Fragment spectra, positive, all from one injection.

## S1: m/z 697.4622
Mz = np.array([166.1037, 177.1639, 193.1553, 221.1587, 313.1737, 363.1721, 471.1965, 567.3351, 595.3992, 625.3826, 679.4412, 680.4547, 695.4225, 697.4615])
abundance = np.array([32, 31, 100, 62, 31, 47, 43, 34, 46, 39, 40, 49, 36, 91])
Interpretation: Formula: undetermined. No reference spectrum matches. Observed at 548 s.

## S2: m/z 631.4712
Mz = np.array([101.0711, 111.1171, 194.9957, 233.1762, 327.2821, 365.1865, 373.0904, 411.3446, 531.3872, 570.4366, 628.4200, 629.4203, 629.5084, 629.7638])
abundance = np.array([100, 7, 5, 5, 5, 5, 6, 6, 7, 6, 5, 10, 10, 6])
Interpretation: Low-mass fragments fit 111.1171 C8H15+, 101.0711 C4H9N2O+. Formula: undetermined. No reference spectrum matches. Observed at 549 s.

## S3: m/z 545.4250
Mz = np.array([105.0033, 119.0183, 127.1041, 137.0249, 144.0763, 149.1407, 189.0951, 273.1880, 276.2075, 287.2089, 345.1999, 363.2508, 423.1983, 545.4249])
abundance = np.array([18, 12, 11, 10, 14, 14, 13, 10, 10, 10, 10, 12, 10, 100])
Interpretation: Low-mass fragments fit 149.1407 C5H17N4O+. Formula: undetermined. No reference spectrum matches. Observed at 551 s.

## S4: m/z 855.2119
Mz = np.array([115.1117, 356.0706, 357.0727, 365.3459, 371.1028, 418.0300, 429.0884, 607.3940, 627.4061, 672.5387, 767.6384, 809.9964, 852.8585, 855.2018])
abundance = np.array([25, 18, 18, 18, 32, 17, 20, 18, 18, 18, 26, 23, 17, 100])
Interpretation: Tentative composition C42H40NaO18+. Observed at 552 s.

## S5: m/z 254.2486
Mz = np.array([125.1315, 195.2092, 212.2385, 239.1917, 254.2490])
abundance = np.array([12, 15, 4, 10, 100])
assignment = ["C9H17+ (loss of C7H15NO)", "C14H27+ (loss of C2H5NO)", "C14H30N+ (loss of C2H2O)", "", "C16H32NO+ precursor"]
Interpretation: Ion C16H32NO+, likely [M+H]+ of C16H31NO; structure open. Confidence 0.72. Observed at 556 s.

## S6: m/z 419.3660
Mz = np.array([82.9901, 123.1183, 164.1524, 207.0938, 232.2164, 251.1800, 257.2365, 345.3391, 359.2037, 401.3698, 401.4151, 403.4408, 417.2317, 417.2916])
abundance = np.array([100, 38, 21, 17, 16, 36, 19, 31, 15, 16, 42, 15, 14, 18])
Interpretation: Tentative composition C24H52O3P+. A better scan would help confirm this. Much of the strong signal is not assigned to this ion. Observed at 559 s.

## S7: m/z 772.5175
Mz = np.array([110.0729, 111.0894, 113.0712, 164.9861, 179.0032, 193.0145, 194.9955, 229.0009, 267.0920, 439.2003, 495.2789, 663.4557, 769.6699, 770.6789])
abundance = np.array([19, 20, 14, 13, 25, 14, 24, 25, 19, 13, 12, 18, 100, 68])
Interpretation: Low-mass fragments fit 113.0712 C5H9N2O+. Formula: undetermined. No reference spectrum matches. Observed at 593 s.

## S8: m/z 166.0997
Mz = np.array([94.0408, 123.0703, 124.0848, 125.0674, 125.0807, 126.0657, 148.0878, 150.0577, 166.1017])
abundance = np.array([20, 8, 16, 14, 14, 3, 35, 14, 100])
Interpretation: Precursor loses H2O to 148.0878. Formula: undetermined. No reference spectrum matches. Observed at 596 s.

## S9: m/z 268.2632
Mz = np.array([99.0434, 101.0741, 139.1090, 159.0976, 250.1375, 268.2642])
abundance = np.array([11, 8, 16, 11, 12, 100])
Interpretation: Tentative composition C17H34NO+. A better scan would help confirm this. Observed at 596 s.

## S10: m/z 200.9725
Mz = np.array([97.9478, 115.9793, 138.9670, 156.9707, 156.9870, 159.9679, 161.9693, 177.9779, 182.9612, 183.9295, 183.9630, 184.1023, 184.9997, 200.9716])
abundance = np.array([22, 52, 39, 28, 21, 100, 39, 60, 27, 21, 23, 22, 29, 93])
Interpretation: Precursor loses H2O to 182.9612. Formula: undetermined. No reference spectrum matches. Observed at 600 s.

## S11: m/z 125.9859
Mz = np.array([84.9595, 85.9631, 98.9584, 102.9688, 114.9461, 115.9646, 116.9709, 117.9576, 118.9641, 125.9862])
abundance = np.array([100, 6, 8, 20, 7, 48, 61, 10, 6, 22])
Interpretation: Reads as inorganic or metal-containing ion. Confidence 0.80. Observed at 601 s.

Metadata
Organism: Homo sapiens
Instrument: maXis
Clinical group: severe dental caries
Method: C18 reverse phase, ESI positive, maXis
Material: saliva
Dentition stage: Mixed
Extract: methanol-water (4:1)
Project: Children Saliva
MassIVE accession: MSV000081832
